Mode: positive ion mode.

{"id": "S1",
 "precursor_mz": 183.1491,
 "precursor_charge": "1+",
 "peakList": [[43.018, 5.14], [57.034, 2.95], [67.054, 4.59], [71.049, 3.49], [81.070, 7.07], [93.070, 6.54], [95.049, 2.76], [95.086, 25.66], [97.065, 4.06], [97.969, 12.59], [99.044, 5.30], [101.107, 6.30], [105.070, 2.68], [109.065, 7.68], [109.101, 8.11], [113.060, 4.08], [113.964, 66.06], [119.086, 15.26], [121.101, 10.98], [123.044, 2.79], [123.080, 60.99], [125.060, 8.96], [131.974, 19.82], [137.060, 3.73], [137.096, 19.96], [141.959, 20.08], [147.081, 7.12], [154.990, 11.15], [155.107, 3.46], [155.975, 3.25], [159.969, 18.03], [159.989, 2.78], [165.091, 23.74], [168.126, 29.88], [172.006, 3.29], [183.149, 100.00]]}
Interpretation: Best ion formula, uncertain: C10H19N2O+. Another ion of the same compound would help confirm this. RT = 3.9 min

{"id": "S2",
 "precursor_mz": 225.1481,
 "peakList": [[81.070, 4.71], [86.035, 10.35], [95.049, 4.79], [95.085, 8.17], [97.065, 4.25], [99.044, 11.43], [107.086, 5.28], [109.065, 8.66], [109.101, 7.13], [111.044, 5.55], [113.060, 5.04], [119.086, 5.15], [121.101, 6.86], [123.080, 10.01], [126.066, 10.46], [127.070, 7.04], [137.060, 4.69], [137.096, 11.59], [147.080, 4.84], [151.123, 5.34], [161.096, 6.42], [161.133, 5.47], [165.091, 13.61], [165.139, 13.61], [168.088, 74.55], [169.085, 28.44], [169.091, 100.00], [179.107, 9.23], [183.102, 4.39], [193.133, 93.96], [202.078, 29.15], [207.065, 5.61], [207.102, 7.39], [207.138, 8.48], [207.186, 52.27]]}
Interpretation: Losses from the precursor: C4H8 to 169.085. Low-mass fragments fit 165.139 C10H17N2+, 165.091 C10H13O2+, 161.133 C12H17+, 151.123 C9H15N2+, 119.086 C9H11+, 113.060 C6H9O2+, 111.044 C6H7O2+, 109.101 C8H13+, 109.065 C7H9O+, 107.086 C8H11+, 99.044 C5H7O2+, 95.085 C7H11+. No confident formula. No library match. RT = 4.0 min

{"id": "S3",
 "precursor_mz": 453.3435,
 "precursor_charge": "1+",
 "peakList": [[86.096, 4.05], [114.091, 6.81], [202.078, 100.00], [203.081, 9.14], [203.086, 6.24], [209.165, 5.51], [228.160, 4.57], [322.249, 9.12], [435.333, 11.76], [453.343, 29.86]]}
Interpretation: Best ion formula, uncertain: C24H45N4O4+. RT = 4.0 min.
Assigned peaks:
- 86.096 C5H12N+
- 114.091 C6H12NO+
- 203.086 C16H11+
- 209.165 C12H21N2O+
- 228.160 C12H22NO3+
- 322.249 C18H32N3O2+
- 435.333 C24H43N4O3+ (H2O lost)
- 453.343 C24H45N4O4+ precursor

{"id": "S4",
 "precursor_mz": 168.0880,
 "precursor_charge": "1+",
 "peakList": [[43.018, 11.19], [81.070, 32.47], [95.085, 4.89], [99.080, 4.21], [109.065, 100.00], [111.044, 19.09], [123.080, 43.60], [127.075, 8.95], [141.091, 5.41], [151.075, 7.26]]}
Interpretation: The ion is C6H10N5O+. This scan alone may not settle the call. RT = 4.0 min

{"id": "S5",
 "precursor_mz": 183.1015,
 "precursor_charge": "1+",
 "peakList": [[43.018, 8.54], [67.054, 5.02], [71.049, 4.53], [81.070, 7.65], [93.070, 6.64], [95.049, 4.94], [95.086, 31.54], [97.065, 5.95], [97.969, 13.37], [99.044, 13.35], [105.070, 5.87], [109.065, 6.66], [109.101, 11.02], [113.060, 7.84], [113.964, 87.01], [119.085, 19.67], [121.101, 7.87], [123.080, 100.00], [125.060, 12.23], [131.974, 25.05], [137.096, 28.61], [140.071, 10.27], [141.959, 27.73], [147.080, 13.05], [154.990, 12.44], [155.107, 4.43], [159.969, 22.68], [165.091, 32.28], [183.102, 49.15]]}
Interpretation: C10H15O3+; most likely C10H14O3 as [M+H]+. No structure assigned. RT = 4.0 min.
Assigned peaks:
- 43.018 C2H3O+
- 67.054 C5H7+
- 71.049 C4H7O+
- 81.070 C6H9+
- 93.070 C7H9+ (C3H6O3 lost)
- 95.049 C6H7O+ (C4H8O2 lost)
- 95.086 C7H11+ (C3H4O3 lost)
- 97.065 C6H9O+ (C4H6O2 lost)
- 99.044 C5H7O2+ (C5H8O lost)
- 105.070 C8H9+ (C2H6O3 lost)
- 109.065 C7H9O+ (C3H6O2 lost)
- 109.101 C8H13+ (C2H2O3 lost)
- 113.060 C6H9O2+ (C4H6O lost)
- 119.085 C9H11+ (CH2O2 + H2O lost)
- 125.060 C7H9O2+ (C3H6O lost)
- 147.080 C10H11O+ (2 H2O lost)
- 155.107 C9H15O2+ (CO lost)
- 165.091 C10H13O2+ (H2O lost)
- 183.102 C10H15O3+ precursor

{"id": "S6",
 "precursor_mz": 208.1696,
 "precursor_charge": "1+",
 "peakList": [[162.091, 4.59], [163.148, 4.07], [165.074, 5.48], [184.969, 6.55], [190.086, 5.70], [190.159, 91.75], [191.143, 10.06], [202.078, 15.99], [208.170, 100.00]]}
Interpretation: C13H22NO+; most likely C13H21NO as [M+H]+. No structure assigned. RT = 4.0 min.
Assigned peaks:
- 163.148 C12H19+ (CH3NO lost)
- 190.159 C13H20N+ (H2O lost)
- 191.143 C13H19O+ (NH3 lost)
- 208.170 C13H22NO+ precursor

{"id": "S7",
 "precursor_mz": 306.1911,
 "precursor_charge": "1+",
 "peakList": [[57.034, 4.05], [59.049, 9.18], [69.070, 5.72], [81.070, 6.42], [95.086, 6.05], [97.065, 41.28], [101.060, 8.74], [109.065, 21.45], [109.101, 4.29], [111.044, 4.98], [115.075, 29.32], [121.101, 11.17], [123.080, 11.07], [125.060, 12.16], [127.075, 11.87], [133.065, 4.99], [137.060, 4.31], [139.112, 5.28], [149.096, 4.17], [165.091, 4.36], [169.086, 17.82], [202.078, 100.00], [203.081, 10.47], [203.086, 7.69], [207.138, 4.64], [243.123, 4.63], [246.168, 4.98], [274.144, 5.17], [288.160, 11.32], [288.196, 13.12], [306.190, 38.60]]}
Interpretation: Best ion formula, uncertain: C14H28NO6+. This spectrum alone may not be enough to confirm it. RT = 4.0 min

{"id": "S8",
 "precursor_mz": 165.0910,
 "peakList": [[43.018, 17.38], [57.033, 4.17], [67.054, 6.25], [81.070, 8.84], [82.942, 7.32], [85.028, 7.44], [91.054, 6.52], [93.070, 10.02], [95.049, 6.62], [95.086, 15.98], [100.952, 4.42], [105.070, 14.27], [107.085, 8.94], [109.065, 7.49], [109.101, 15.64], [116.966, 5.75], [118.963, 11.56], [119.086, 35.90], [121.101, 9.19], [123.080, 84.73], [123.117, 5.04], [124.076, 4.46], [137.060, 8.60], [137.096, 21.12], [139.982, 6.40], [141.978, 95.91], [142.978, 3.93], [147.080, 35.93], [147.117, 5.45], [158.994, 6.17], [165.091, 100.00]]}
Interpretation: The ion is C10H13O2+. RT = 4.0 min.
Assigned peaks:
- 43.018 C2H3O+
- 57.033 C3H5O+
- 67.054 C5H7+ (C5H6O2 lost)
- 81.070 C6H9+ (C4H4O2 lost)
- 85.028 C4H5O2+ (C6H8 lost)
- 91.054 C7H7+ (C3H6O2 lost)
- 93.070 C7H9+ (C3H4O2 lost)
- 95.049 C6H7O+ (C4H6O lost)
- 95.086 C7H11+ (C3H2O2 lost)
- 105.070 C8H9+ (C2H4O2 lost)
- 107.085 C8H11+ (C2H2O2 lost)
- 109.065 C7H9O+ (C3H4O lost)
- 109.101 C8H13+ (C2O2 lost)
- 119.086 C9H11+ (CH2O2 lost)
- 137.060 C8H9O2+ (C2H4 lost)
- 147.080 C10H11O+ (H2O lost)
- 165.091 C10H13O2+ precursor

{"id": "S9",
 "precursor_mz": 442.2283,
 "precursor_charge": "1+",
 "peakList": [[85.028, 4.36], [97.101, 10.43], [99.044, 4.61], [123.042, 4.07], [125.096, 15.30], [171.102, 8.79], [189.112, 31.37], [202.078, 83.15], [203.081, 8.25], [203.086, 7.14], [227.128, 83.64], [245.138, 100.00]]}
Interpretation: Tentatively the lipid MGMG 9:1;O2 (C18H32O11, [M+NH4]+). RT = 4.1 min.
Assigned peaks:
- 85.028 C4H5O2+
- 97.101 C7H13+
- 99.044 C5H7O2+
- 171.102 C9H15O3+
- 189.112 C9H17O4+
- 203.086 C16H11+
- 227.128 C12H19O4+
- 245.138 C12H21O5+

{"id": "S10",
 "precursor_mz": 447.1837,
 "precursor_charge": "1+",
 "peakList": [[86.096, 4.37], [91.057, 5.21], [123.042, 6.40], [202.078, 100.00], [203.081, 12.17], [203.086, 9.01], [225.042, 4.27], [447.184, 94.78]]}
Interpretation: Tentatively the lipid MGMG 9:1;O2 (C18H32O11, [M+Na]+). Another ion of the same compound would help confirm this. RT = 4.1 min.
Assigned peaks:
- 123.042 C5H8NaO2+
- 203.086 C16H11+
- 447.184 C18H32NaO11+ precursor

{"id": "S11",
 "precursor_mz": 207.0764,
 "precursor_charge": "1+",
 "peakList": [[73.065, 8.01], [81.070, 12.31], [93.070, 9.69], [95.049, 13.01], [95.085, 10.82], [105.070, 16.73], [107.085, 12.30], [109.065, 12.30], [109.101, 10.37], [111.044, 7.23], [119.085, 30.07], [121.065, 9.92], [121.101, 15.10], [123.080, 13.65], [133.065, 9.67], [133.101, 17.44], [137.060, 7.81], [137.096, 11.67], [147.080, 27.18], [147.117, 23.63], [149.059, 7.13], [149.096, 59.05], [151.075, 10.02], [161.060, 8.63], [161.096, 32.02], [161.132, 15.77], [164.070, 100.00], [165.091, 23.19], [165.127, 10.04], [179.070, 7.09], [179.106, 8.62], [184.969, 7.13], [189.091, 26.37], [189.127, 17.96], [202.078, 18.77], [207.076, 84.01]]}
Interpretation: Best ion formula, uncertain: C10H11N2O3+. May be an in-source fragment. RT = 4.1 min

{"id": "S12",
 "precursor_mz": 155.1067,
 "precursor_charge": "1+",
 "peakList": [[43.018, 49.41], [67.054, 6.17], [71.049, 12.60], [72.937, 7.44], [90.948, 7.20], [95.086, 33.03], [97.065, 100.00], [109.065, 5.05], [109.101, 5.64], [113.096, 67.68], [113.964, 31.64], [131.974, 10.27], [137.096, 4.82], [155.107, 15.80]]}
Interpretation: C9H15O2+; most likely C9H14O2 as [M+H]+. No structure assigned. RT = 4.1 min.
Structure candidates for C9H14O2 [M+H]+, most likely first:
- non-5-ene-2,4-dione, CCCC=CC(=O)CC(C)=O, p=0.12
- 4-methyloct-3-ene-2,7-dione, CC(=O)C=C(C)CCC(C)=O, p=0.10
- 3-ethylideneheptane-2,6-dione, CC=C(CCC(C)=O)C(C)=O, p=0.05
- non-3-ene-2,7-dione, CCC(=O)CCC=CC(C)=O, p=0.03
- something else, p=0.70
Assigned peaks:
- 43.018 C2H3O+
- 67.054 C5H7+ (C4H8O2 lost)
- 71.049 C4H7O+ (C5H8O lost)
- 95.086 C7H11+ (C2H4O2 lost)
- 97.065 C6H9O+ (C3H6O lost)
- 109.065 C7H9O+ (C2H6O lost)
- 109.101 C8H13+ (CH2O2 lost)
- 113.096 C7H13O+ (C2H2O lost)
- 155.107 C9H15O2+ precursor

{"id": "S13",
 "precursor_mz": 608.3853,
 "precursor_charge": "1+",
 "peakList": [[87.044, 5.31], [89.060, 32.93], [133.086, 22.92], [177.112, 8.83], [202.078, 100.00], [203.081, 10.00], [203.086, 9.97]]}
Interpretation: [M+NH4]+ of C26H54O14; a weak lead is HO-PEG13-OH, OCCOCCOCCOCCOCCOCCOCCOCCOCCOCCOCCOCCOCCO or something close to it. Class: Organooxygen compounds. RT = 4.1 min.
Structure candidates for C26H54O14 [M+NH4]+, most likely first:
- HO-PEG13-OH, OCCOCCOCCOCCOCCOCCOCCOCCOCCOCCOCCOCCOCCO, p=0.39
- something else, p=0.61
Assigned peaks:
- 87.044 C4H7O2+
- 89.060 C4H9O2+
- 133.086 C6H13O3+
- 177.112 C8H17O4+
- 203.086 C16H11+

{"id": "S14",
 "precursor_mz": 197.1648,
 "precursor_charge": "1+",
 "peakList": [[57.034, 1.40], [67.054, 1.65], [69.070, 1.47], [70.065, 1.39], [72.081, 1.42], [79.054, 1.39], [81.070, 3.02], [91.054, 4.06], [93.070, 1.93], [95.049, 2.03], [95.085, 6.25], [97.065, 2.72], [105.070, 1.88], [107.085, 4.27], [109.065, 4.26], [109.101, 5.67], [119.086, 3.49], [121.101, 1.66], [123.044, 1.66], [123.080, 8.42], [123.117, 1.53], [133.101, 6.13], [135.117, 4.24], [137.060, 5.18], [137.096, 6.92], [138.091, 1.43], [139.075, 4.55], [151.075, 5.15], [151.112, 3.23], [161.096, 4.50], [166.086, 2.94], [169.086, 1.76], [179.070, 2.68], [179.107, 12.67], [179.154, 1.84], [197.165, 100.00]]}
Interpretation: Best ion formula, uncertain: C11H21N2O+. RT = 4.2 min.
Assigned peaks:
- 57.034 C3H5O+
- 67.054 C5H7+
- 69.070 C5H9+
- 70.065 C4H8N+
- 72.081 C4H10N+
- 79.054 C6H7+
- 81.070 C6H9+
- 91.054 C7H7+
- 93.070 C7H9+
- 95.049 C6H7O+
- 95.085 C7H11+
- 97.065 C6H9O+
- 105.070 C8H9+ (C3H12N2O lost)
- 107.085 C8H11+ (C3H10N2O lost)
- 109.065 C7H9O+ (C4H12N2 lost)
- 109.101 C8H13+ (C3H8N2O lost)
- 119.086 C9H11+ (C2H10N2O lost)
- 133.101 C10H13+ (CH8N2O lost)
- 135.117 C10H15+ (CH6N2O lost)
- 138.091 C8H12NO+ (C3H9N lost)
- 151.112 C10H15O+ (CH6N2 lost)
- 179.154 C11H19N2+ (H2O lost)
- 197.165 C11H21N2O+ precursor

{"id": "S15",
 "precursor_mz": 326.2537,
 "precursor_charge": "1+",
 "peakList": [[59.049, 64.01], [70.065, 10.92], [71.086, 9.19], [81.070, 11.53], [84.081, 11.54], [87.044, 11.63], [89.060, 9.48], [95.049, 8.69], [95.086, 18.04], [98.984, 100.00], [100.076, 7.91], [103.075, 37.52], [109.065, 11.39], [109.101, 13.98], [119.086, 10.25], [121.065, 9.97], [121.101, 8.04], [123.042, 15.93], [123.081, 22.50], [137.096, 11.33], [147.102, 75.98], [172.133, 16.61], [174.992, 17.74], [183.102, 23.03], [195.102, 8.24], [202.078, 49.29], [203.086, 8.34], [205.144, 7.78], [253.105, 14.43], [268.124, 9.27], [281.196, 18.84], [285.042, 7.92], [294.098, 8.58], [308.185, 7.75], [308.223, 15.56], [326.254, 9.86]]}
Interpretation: Best ion formula, uncertain: C15H36NO6+. This spectrum alone may not be enough to confirm it. RT = 4.2 min.
Structure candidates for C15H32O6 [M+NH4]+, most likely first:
- PPG (5), CC(O)COC(C)COC(C)COC(C)COC(C)CO, p=0.25
- OCCCOCCCOCCCOCCCOCCCO, p=0.14
- something else, p=0.61
Assigned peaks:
- 59.049 C3H7O+
- 71.086 C5H11+
- 81.070 C6H9+
- 87.044 C4H7O2+
- 89.060 C4H9O2+
- 95.049 C6H7O+
- 95.086 C7H11+
- 103.075 C5H11O2+
- 109.065 C7H9O+
- 109.101 C8H13+
- 119.086 C9H11+
- 121.065 C8H9O+
- 147.102 C7H15O3+
- 172.133 C9H18NO2+
- 281.196 C13H29O6+ (C2H7N lost)
- 326.254 C15H36NO6+ precursor

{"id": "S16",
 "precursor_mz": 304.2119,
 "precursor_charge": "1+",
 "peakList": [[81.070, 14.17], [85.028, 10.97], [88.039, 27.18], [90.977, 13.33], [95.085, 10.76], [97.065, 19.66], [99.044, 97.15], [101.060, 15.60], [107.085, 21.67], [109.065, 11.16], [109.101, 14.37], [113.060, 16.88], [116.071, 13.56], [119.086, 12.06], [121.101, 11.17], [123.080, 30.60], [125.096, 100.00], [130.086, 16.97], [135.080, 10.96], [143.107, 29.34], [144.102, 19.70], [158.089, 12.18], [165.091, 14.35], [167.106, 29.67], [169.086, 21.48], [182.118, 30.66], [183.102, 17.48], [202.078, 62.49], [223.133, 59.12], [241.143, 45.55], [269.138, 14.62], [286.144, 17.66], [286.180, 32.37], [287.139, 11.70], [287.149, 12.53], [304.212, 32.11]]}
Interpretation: Best ion formula, uncertain: C15H30NO5+. This spectrum alone may not be enough to confirm it. RT = 4.2 min.
Assigned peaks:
- 81.070 C6H9+
- 85.028 C4H5O2+
- 95.085 C7H11+
- 97.065 C6H9O+
- 99.044 C5H7O2+
- 101.060 C5H9O2+
- 107.085 C8H11+
- 109.065 C7H9O+
- 109.101 C8H13+
- 113.060 C6H9O2+
- 119.086 C9H11+
- 135.080 C9H11O+
- 143.107 C8H15O2+
- 165.091 C10H13O2+
- 167.106 C10H15O2+
- 223.133 C13H19O3+ (C2H11NO2 lost)
- 241.143 C13H21O4+ (C2H9NO lost)
- 304.212 C15H30NO5+ precursor

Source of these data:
Source given for the study: environmental samples
Method: laboratory 19
Material: algae extract
Extract: PPL solid-phase extraction
Data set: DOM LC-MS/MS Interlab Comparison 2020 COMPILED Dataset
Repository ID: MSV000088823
